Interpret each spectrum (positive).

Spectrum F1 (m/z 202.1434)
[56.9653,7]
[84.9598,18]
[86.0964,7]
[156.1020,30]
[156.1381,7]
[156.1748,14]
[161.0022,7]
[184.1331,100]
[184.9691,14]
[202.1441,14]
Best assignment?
Tentative composition C10H20NO3+. Confidence 0.88. RT = 0.7 min.
Peak assignments: 202.1441 C10H20NO3+ precursor | 184.1331 C10H18NO2+ | 156.1381 C9H18NO+ | 156.1020 C8H14NO2+ | 86.0964 C5H12N+

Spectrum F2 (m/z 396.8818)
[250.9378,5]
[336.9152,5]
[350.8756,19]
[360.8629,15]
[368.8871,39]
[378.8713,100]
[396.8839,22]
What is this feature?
Likely inorganic or metal-containing ion. Confidence 0.80. RT = 0.8 min

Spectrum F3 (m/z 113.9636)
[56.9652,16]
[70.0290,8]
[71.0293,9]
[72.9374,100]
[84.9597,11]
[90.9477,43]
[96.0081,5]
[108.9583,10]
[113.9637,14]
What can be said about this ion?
Likely iron adduct ion: FeC2H4NO+. Confidence 0.97. RT = 0.8 min

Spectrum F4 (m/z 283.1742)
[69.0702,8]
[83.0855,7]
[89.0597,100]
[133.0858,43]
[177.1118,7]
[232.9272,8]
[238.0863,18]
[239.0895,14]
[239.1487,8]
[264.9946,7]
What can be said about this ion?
[M+H]+ of C12H26O7; best candidate, uncertain: Hexaethylene glycol, OCCOCCOCCOCCOCCOCCO. Confidence 0.61. RT = 0.8 min.
Peak assignments: 239.1487 C10H23O6+ | 177.1118 C8H17O4+ | 133.0858 C6H13O3+ | 89.0597 C4H9O2+ | 83.0855 C6H11+ | 69.0702 C5H9+
Candidates for C12H26O7 [M+H]+, with the chance of each: Hexaethylene glycol, OCCOCCOCCOCCOCCOCCO, p=61% | none of these, p=39%

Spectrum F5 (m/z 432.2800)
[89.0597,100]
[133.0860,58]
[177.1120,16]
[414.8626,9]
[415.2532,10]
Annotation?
Likely Nonaethylene glycol, OCCOCCOCCOCCOCCOCCOCCOCCOCCO (C18H38O10, [M+NH4]+). Likely class: Organooxygen compounds. Confidence 0.86. RT = 0.8 min.
Peak assignments: 415.2532 C18H39O10+ | 177.1120 C8H17O4+ (piece *CCOCCOCCOCCO) | 133.0860 C6H13O3+ (piece *CCOCCOCCO) | 89.0597 C4H9O2+ (piece *CCOCCO)
Candidates for C18H38O10 [M+NH4]+, with the chance of each: Nonaethylene glycol, OCCOCCOCCOCCOCCOCCOCCOCCOCCO, p=86% | none of these, p=14%

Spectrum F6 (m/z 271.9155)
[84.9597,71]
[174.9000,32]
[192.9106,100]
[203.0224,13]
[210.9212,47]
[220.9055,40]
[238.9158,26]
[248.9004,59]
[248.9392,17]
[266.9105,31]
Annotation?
Likely inorganic or metal-containing ion. Confidence 0.80. RT = 0.8 min

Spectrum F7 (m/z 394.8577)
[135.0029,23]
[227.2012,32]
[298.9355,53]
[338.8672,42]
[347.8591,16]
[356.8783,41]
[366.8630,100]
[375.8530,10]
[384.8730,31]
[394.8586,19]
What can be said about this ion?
Likely inorganic or metal-containing ion. Confidence 0.80. RT = 0.9 min

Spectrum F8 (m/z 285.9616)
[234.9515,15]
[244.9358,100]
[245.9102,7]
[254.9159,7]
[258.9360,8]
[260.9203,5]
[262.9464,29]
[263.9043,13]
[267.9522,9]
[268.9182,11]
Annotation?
Likely inorganic or metal-containing ion. Confidence 0.80. RT = 0.9 min

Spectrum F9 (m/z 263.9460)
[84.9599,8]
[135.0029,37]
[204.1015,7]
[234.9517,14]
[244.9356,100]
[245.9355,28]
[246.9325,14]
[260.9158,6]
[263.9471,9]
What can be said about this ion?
Likely inorganic or metal-containing ion. Confidence 0.80. RT = 0.9 min

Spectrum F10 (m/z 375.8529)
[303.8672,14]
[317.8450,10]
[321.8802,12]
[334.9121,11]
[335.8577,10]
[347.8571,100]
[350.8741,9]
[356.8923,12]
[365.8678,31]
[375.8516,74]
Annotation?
Likely inorganic or metal-containing ion. Confidence 0.80. RT = 0.9 min

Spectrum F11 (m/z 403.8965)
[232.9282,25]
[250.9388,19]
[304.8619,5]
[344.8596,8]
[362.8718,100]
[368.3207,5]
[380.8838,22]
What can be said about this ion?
Likely inorganic or metal-containing ion. Confidence 0.80. RT = 0.9 min

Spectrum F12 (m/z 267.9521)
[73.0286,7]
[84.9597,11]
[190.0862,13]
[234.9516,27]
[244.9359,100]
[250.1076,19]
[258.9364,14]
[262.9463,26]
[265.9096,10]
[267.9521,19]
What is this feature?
Likely inorganic or metal-containing ion. Confidence 0.80. RT = 1.0 min

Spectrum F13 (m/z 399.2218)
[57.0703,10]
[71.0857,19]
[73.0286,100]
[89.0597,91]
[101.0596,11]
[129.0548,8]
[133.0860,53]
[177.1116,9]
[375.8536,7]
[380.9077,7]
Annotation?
Tentative composition C17H35O10+. Confidence 0.63. RT = 1.0 min.
Peak assignments: 177.1116 C8H17O4+ | 133.0860 C6H13O3+ | 129.0548 C6H9O3+ | 101.0596 C5H9O2+ | 89.0597 C4H9O2+ | 73.0286 C3H5O2+ | 71.0857 C5H11+ | 57.0703 C4H9+
Candidates for C17H34O10 [M+H]+, with the chance of each: O=C(O)CCOCCOCCOCCOCCOCCOCCOCCO, p=36% | none of these, p=64%

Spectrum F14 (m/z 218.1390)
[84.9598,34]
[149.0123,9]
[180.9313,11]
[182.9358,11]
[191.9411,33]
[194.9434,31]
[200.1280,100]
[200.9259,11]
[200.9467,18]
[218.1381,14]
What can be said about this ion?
Tentative composition C10H20NO4+. RT = 1.0 min

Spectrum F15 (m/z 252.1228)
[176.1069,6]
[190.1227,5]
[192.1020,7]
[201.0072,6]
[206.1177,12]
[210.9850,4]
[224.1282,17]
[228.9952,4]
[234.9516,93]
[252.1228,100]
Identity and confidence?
Tentative composition C13H18NO4+. RT = 1.0 min

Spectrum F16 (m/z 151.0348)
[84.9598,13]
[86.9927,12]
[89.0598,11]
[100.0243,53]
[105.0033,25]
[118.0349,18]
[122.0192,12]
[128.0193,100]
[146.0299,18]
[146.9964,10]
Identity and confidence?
Likely magnesium adduct ion: MgC5H7N2O2+. This scan alone may not settle the call. Confidence 0.75. RT = 1.0 min

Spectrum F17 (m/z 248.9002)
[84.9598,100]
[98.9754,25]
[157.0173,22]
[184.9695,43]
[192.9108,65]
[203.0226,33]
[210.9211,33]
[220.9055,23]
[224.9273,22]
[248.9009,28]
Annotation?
Likely inorganic or metal-containing ion. Confidence 0.80. RT = 1.0 min

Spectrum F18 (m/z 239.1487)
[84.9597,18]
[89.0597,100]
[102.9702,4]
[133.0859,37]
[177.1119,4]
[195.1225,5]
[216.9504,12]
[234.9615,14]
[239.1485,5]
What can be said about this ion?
Likely pentaethylene glycol, OCCOCCOCCOCCOCCO (C10H22O6, [M+H]+). Likely class: Organooxygen compounds. Confidence 0.87. RT = 1.0 min.
Peak assignments: 239.1485 C10H23O6+ precursor | 195.1225 C8H19O5+ | 177.1119 C8H17O4+ (piece *CCOCCOCCOCCO) | 133.0859 C6H13O3+ (piece *CCOCCOCCO) | 89.0597 C4H9O2+ (piece *CCOCCO)
Candidates for C10H22O6 [M+H]+, with the chance of each: pentaethylene glycol, OCCOCCOCCOCCOCCO, p=87% | none of these, p=13%

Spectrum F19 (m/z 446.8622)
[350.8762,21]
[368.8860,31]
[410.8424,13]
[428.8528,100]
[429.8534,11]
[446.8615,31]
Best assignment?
Likely inorganic or metal-containing ion. Confidence 0.80. RT = 1.0 min

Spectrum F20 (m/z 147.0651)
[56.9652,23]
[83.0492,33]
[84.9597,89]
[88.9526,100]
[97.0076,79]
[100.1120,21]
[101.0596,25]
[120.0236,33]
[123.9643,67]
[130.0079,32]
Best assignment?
C6H11O4+; most likely C6H10O4 as [M+H]+. No structure assigned. Some main peaks are unassigned, so the spectrum may be mixed. RT = 1.1 min

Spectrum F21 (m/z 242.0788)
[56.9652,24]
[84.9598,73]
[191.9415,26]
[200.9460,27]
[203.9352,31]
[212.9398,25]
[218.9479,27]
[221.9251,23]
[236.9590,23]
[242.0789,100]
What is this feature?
Tentative composition C12H13NNaO3+. Another ion of the same compound would help confirm this. Some main peaks are unassigned, so the spectrum may be mixed. RT = 1.1 min

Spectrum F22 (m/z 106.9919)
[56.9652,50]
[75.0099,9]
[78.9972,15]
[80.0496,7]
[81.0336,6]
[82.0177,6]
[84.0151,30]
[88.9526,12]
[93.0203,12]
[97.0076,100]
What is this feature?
Likely calcium adduct ion: CaC3H3N2+. Confidence 0.55. RT = 1.1 min

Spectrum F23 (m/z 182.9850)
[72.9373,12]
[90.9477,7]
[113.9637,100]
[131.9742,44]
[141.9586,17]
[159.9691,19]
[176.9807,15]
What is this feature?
Likely inorganic or metal-containing ion. Confidence 0.80. RT = 1.1 min

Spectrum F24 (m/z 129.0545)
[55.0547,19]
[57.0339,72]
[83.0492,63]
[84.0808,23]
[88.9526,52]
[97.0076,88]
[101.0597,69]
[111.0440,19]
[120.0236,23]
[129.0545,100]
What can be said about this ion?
Precursor loses H2O to 111.0440, CO to 101.0597, CH2O2 to 83.0492, C2H2O3 to 55.0547. By mass alone: 111.0440 C6H7O2+, 101.0597 C5H9O2+, 83.0492 C5H7O+, 57.0339 C3H5O+, 55.0547 C4H7+. No formula scored well. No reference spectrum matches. RT = 1.1 min

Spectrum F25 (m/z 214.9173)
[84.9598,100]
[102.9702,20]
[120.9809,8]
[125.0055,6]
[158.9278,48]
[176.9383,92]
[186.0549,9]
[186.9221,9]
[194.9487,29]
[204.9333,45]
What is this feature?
Likely inorganic or metal-containing ion. Confidence 0.80. RT = 1.1 min

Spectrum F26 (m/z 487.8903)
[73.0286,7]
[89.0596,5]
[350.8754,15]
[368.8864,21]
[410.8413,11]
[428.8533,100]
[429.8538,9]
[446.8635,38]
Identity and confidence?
Likely inorganic or metal-containing ion. Confidence 0.80. RT = 1.1 min

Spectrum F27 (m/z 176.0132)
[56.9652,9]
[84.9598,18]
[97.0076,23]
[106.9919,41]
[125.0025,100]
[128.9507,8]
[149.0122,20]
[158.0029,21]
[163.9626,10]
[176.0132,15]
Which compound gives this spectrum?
Likely calcium adduct ion: CaC6H6N3O+. Confidence 0.83. RT = 1.2 min

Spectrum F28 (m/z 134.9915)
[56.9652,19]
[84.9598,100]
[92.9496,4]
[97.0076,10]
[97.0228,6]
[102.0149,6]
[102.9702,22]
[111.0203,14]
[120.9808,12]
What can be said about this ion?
Likely inorganic or metal-containing ion. This scan alone may not settle the call. Confidence 0.78. RT = 1.2 min

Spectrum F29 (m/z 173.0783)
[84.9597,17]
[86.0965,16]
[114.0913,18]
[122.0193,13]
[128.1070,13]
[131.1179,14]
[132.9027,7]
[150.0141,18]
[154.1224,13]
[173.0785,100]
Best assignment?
No formula scored well. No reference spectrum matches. RT = 1.2 min

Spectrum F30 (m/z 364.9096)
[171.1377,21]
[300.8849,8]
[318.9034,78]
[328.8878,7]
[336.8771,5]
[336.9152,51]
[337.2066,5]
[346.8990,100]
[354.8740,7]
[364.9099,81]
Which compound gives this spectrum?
Likely inorganic or metal-containing ion. Confidence 0.80. RT = 1.2 min

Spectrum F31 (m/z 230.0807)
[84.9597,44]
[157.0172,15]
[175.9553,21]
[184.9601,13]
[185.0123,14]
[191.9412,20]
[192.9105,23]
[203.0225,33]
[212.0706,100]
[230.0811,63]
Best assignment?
Tentative composition C13H12NO3+. Another ion of the same compound would help confirm this. RT = 1.2 min

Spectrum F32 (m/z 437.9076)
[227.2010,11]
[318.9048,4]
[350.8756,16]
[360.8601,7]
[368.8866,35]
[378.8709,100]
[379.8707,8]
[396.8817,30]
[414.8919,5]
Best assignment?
Likely inorganic or metal-containing ion. Confidence 0.80. RT = 1.2 min

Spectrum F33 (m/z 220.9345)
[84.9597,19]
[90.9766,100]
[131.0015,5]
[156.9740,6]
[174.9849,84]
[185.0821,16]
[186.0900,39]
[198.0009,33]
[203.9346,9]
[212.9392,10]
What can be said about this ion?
Likely inorganic or metal-containing ion. Confidence 0.80. RT = 1.2 min

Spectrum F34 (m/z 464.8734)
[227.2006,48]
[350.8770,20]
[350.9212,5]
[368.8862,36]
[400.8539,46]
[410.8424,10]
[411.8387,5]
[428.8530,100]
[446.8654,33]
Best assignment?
Likely inorganic or metal-containing ion. Confidence 0.80. RT = 1.2 min

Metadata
Mass spectrometer: Q Exactive
Study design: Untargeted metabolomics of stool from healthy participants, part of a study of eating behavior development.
Method: C18 RP-UHPLC, Q Exactive, positive mode
Run type: standard
Project: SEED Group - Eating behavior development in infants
